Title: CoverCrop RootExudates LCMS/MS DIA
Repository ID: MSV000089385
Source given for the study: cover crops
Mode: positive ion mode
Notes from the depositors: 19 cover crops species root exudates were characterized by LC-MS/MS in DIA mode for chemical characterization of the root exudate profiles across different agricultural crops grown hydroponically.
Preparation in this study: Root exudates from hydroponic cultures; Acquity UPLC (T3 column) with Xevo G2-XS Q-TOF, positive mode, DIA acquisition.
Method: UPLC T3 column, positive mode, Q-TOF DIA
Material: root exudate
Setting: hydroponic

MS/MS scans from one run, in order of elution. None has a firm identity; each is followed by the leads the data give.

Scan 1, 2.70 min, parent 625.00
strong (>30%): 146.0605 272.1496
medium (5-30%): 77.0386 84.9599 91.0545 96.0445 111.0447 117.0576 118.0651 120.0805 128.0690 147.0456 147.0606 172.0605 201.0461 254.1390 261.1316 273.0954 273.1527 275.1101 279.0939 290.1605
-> Reads as inorganic or metal-containing ion. A better scan would help confirm this. Estimated probability 0.78.

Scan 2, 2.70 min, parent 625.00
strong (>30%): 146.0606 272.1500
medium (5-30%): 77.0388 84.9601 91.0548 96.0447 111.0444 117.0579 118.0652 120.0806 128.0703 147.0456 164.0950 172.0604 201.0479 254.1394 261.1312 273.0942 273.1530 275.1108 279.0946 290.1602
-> Reads as inorganic or metal-containing ion. A better scan would help confirm this. Estimated probability 0.78.

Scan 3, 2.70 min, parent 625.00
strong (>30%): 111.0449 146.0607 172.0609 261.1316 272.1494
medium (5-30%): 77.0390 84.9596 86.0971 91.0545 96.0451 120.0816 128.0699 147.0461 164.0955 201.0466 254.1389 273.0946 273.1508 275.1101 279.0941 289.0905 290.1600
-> Reads as inorganic or metal-containing ion. A better scan would help confirm this. Estimated probability 0.78.

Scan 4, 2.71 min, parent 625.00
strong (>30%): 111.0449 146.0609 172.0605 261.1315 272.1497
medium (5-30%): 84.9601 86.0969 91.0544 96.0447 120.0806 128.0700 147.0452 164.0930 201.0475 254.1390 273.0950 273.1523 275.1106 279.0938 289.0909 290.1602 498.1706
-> Reads as inorganic or metal-containing ion. A better scan would help confirm this. Estimated probability 0.78.

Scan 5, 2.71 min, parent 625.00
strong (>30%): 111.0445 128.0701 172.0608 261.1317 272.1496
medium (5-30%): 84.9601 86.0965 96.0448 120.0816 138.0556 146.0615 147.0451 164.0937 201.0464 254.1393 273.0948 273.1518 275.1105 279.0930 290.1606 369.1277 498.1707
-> Reads as inorganic or metal-containing ion. A better scan would help confirm this. Estimated probability 0.78.

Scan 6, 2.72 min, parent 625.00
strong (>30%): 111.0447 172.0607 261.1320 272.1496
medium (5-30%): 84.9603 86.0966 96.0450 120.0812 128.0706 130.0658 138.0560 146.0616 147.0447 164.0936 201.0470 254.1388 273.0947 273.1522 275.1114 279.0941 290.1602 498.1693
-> Reads as inorganic or metal-containing ion. A better scan would help confirm this. Estimated probability 0.78.

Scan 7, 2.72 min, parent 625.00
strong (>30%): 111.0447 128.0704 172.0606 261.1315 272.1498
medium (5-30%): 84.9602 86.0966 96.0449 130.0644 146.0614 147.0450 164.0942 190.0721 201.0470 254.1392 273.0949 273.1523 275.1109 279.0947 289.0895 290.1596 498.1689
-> Reads as inorganic or metal-containing ion. A better scan would help confirm this. Estimated probability 0.78.

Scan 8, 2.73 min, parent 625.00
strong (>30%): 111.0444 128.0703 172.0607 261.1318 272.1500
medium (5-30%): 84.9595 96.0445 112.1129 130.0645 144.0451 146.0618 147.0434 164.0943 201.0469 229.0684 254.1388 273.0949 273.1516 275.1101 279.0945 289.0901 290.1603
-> Reads as inorganic or metal-containing ion. A better scan would help confirm this. Estimated probability 0.78.

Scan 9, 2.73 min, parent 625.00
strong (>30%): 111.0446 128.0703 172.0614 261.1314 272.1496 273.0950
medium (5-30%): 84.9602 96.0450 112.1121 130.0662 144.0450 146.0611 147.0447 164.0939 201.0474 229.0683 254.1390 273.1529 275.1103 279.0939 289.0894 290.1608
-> Reads as inorganic or metal-containing ion. A better scan would help confirm this. Estimated probability 0.78.

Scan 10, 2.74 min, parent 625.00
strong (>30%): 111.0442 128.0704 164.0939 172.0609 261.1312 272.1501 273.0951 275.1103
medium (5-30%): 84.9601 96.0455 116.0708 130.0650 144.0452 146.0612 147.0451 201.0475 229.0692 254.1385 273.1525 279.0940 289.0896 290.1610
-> Reads as inorganic or metal-containing ion. A better scan would help confirm this. Estimated probability 0.78.

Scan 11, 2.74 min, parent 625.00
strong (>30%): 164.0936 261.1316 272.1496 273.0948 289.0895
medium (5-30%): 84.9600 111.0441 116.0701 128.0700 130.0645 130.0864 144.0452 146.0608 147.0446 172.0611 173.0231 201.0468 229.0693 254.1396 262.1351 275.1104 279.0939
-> Reads as inorganic or metal-containing ion. A better scan would help confirm this. Estimated probability 0.78.

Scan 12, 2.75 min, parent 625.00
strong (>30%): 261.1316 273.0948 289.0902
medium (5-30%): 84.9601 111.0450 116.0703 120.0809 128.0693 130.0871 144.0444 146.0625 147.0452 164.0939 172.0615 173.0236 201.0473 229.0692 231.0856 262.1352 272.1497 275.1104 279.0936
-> Reads as inorganic or metal-containing ion. A better scan would help confirm this. Estimated probability 0.78.

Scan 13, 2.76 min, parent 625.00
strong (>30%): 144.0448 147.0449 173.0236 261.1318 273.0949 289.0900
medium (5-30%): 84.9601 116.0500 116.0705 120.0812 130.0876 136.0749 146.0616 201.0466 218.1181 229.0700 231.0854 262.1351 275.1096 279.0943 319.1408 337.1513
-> Reads as inorganic or metal-containing ion. A better scan would help confirm this. Estimated probability 0.78.

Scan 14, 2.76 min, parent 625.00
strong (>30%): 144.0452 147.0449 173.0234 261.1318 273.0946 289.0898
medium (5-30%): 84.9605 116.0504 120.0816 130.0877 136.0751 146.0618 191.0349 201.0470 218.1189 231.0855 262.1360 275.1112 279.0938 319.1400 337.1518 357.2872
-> Reads as inorganic or metal-containing ion. A better scan would help confirm this. Estimated probability 0.78.

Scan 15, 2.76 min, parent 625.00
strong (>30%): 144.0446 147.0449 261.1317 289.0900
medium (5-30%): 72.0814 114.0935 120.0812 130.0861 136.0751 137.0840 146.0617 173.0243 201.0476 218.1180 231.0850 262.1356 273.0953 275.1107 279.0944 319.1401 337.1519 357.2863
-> Reads as inorganic or metal-containing ion. A better scan would help confirm this. Estimated probability 0.78.

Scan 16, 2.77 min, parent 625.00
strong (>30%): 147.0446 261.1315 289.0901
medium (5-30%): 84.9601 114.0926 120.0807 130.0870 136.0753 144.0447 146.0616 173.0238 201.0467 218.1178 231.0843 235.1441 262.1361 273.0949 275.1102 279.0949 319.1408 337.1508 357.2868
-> Reads as inorganic or metal-containing ion. A better scan would help confirm this. Estimated probability 0.78.

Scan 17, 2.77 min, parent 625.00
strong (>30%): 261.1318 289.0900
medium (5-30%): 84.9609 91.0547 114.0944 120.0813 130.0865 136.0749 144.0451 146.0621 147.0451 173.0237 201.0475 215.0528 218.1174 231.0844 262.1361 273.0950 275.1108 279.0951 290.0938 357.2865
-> Reads as inorganic or metal-containing ion. A better scan would help confirm this. Estimated probability 0.78.

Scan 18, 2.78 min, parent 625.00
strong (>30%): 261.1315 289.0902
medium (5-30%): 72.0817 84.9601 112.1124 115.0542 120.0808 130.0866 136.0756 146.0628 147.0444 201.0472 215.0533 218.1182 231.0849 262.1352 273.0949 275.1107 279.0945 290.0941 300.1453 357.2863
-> Reads as inorganic or metal-containing ion. A better scan would help confirm this. Estimated probability 0.78.

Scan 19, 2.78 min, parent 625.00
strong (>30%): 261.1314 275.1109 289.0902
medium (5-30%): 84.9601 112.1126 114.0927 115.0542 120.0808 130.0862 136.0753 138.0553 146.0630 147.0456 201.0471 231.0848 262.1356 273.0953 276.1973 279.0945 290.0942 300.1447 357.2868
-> Reads as inorganic or metal-containing ion. A better scan would help confirm this. Estimated probability 0.78.

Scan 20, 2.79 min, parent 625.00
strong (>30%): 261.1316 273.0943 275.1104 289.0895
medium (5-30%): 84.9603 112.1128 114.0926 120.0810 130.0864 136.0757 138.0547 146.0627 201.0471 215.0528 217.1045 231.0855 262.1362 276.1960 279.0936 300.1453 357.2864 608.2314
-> Reads as inorganic or metal-containing ion. A better scan would help confirm this. Estimated probability 0.78.

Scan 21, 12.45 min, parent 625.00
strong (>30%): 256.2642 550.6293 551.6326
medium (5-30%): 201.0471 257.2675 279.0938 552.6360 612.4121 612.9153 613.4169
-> Reads as siloxane background ion. A better scan would help confirm this. Estimated probability 0.93.

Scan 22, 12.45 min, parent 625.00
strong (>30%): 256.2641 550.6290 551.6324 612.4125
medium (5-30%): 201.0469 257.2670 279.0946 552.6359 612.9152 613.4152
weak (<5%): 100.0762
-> Reads as siloxane background ion. A better scan would help confirm this. Estimated probability 0.93.
